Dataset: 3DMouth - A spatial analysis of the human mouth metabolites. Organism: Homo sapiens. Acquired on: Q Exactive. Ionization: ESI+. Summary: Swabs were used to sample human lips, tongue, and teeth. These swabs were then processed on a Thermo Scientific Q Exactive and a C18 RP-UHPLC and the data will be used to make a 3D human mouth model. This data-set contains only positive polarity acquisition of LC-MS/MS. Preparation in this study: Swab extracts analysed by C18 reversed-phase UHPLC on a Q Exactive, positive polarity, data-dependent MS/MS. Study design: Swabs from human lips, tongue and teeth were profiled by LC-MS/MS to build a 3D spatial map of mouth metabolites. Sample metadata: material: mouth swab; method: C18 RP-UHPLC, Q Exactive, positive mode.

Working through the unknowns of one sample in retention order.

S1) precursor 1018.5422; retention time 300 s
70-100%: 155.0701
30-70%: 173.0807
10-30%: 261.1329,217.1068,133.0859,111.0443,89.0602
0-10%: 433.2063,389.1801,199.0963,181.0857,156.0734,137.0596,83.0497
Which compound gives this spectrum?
Tentative composition C46H84NO23+. Estimated probability 0.58.
Annotated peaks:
- 433.2063 C20H33O10+
- 389.1801 C18H29O9+
- 261.1329 C12H21O6+
- 217.1068 C10H17O5+
- 199.0963 C10H15O4+
- 181.0857 C10H13O3+
- 173.0807 C8H13O4+
- 137.0596 C8H9O2+
- 111.0443 C6H7O2+
- 89.0602 C4H9O2+
- 83.0497 C5H7O+

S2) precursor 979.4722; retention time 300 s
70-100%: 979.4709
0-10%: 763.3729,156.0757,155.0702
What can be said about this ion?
Tentative composition C44H76NaO22+. This ion alone may not settle the call. Estimated probability 0.83.

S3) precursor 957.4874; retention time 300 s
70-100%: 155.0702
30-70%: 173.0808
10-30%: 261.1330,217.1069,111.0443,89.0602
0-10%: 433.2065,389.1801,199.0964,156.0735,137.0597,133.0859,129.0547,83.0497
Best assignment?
Tentative composition C44H77O22+. This ion alone may not settle the call. Estimated probability 0.70.
Annotated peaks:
- 433.2065 C20H33O10+
- 389.1801 C18H29O9+
- 261.1330 C12H21O6+
- 217.1069 C10H17O5+
- 199.0964 C10H15O4+
- 173.0808 C8H13O4+
- 137.0597 C8H9O2+
- 129.0547 C6H9O3+
- 111.0443 C6H7O2+
- 89.0602 C4H9O2+
- 83.0497 C5H7O+
